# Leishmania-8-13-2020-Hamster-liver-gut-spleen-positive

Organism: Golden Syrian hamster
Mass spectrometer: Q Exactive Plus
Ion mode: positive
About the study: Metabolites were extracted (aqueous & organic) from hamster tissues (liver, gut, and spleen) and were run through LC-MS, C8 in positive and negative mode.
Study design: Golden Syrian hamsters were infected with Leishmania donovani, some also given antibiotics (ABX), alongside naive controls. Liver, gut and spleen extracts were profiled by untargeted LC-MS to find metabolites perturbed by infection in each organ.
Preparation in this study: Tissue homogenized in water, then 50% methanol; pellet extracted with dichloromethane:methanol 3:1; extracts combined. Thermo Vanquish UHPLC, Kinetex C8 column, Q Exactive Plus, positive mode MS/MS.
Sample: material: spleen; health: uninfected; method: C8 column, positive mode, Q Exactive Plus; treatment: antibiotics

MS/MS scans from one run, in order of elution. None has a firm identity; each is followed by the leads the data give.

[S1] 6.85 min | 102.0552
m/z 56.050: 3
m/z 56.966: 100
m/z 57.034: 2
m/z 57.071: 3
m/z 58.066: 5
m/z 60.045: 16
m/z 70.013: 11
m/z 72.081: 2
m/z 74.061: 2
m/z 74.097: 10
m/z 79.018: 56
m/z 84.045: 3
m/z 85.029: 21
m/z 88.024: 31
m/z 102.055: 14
Best ion formula, uncertain: C4H8NO2+. Some main peaks are unassigned, so the spectrum may be mixed.

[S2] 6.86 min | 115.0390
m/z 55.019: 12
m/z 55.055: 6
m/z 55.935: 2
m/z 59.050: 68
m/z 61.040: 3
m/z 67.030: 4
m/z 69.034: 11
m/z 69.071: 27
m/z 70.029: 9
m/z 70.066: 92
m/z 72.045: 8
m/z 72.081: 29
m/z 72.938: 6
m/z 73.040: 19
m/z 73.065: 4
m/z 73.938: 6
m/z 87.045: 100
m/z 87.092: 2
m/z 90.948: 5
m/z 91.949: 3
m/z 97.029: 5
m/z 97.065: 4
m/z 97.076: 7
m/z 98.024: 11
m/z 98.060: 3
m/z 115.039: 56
Mass differences fit CO to 87.045, CH2O2 to 69.034, C2H4O2 to 55.019. Small ions: 87.045 C4H7O2+, 73.040 C2H5N2O+, 70.029 C3H4NO+, 69.034 C4H5O+, 59.050 C3H7O+, 55.055 C4H7+, 55.019 C3H3O+.

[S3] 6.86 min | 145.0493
m/z 53.039: 5 (C4H5+)
m/z 55.019: 4 (C3H3O+)
m/z 57.034: 5 (C3H5O+)
m/z 59.941: 14
m/z 62.930: 4
m/z 70.939: 2
m/z 71.050: 31 (C4H7O+)
m/z 75.936: 5
m/z 81.034: 10 (C5H5O+)
m/z 84.960: 4
m/z 85.029: 6 (C4H5O2+)
m/z 97.008: 5
m/z 99.044: 100 (C5H7O2+)
m/z 115.954: 8
m/z 116.962: 2
m/z 117.970: 6
m/z 121.966: 11
m/z 122.019: 45
m/z 127.039: 23 (C6H7O3+)
m/z 132.957: 4
m/z 133.965: 6
m/z 145.050: 15 (C6H9O4+ precursor)
Composition C6H9O4+; not identified further. A better scan would help confirm this.

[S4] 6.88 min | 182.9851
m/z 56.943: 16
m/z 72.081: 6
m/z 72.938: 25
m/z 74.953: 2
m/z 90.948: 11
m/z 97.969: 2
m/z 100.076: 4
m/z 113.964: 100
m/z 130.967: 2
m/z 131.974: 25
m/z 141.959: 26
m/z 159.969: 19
Reads as inorganic or metal-containing ion.

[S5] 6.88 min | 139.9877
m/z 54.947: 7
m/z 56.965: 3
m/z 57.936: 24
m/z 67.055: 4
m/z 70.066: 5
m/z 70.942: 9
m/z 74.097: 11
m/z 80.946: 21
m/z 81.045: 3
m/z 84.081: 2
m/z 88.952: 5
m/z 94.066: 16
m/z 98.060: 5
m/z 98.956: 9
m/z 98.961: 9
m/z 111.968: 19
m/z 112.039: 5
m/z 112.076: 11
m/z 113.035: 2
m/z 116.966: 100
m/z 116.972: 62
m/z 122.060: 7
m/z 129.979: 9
Reads as inorganic or metal-containing ion.

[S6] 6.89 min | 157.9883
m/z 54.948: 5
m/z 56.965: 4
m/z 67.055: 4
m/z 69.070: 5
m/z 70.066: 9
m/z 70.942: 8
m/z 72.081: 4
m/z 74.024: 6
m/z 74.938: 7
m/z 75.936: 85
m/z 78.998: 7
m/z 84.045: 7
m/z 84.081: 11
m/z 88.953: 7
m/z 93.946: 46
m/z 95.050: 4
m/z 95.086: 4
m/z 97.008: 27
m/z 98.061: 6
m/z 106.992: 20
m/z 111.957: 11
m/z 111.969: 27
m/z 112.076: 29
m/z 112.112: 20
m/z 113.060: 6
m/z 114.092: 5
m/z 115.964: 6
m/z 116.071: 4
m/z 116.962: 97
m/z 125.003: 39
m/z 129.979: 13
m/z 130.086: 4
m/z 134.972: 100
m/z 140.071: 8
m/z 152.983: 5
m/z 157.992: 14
No annotation.

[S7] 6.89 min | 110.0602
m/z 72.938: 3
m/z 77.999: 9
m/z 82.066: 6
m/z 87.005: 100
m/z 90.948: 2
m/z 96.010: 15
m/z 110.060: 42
Best ion formula, uncertain: C6H8NO+. Some main peaks are unassigned, so the spectrum may be mixed.

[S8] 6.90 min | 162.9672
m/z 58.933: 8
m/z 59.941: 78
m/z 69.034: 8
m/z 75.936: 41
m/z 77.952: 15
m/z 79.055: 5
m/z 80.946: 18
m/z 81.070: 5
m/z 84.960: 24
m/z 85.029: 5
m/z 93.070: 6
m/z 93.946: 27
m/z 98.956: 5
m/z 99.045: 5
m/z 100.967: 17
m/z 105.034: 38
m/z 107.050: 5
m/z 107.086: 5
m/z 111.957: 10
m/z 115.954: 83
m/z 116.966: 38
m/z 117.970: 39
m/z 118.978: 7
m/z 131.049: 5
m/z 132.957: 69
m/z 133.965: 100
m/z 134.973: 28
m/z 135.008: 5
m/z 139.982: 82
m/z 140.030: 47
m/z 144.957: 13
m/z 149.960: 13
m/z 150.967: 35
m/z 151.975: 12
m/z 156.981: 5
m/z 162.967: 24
Reads as inorganic or metal-containing ion.

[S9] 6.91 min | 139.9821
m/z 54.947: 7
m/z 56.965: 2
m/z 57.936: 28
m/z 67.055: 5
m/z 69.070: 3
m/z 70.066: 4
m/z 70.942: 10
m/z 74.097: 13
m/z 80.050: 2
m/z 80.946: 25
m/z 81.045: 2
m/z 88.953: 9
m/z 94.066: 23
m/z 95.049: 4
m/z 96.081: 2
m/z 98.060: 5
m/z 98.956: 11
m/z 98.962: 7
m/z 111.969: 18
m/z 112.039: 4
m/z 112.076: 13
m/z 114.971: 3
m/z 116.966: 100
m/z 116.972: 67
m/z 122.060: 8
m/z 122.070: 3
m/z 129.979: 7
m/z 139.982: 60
Reads as inorganic or metal-containing ion.

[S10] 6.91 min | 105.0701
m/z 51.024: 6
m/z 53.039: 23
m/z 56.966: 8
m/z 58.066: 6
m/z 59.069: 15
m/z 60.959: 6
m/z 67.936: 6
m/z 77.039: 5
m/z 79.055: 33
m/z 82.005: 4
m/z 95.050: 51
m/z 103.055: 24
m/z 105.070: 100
Composition C8H9+; not identified further.

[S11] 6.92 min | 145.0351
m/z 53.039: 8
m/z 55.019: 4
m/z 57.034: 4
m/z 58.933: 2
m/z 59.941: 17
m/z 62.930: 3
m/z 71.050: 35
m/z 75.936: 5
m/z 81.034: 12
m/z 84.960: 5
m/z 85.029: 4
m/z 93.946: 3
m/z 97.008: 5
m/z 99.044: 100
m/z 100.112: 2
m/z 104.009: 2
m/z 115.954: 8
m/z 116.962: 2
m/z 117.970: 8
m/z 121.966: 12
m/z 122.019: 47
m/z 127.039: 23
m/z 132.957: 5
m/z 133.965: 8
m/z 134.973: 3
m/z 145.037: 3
Unknown.

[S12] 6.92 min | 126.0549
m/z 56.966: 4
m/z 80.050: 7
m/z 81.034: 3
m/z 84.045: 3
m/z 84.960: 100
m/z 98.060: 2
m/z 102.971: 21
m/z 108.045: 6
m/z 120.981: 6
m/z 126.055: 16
Composition C6H8NO2+; not identified further. Some main peaks are unassigned, so the spectrum may be mixed.

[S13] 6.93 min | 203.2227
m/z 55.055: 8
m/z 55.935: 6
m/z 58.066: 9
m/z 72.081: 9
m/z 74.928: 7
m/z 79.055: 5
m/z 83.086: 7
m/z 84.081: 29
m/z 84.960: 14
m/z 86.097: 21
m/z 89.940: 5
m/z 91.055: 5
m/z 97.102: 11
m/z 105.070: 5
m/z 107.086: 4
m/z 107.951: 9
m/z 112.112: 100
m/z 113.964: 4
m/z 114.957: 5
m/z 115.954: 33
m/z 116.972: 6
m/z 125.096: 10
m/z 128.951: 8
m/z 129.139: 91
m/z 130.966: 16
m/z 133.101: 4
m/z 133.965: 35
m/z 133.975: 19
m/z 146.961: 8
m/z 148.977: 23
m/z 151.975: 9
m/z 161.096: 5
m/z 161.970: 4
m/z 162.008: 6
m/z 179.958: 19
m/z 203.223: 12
Tentatively Spermine, NCCCNCCCCNCCCN (C10H26N4, [M+H]+). Some main peaks are unassigned, so the spectrum may be mixed.

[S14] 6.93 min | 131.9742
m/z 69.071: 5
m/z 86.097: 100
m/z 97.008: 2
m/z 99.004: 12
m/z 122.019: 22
No confident match or formula.

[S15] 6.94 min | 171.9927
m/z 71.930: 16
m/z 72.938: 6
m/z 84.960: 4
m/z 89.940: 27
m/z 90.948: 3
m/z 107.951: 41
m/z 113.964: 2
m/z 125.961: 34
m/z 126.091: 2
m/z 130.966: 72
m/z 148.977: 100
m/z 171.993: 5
Reads as inorganic or metal-containing ion.

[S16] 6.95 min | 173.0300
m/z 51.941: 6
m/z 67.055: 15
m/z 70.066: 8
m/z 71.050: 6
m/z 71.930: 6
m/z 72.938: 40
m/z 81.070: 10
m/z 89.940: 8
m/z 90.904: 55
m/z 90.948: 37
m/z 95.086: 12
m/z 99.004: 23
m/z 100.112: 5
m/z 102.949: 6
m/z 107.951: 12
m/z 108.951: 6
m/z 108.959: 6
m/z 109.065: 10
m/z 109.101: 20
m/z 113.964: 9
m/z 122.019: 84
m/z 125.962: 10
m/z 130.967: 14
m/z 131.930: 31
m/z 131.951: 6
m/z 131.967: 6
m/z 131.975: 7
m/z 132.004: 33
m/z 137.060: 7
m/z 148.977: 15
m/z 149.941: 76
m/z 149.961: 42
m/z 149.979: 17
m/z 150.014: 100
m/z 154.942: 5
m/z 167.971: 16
Reads as inorganic or metal-containing ion.
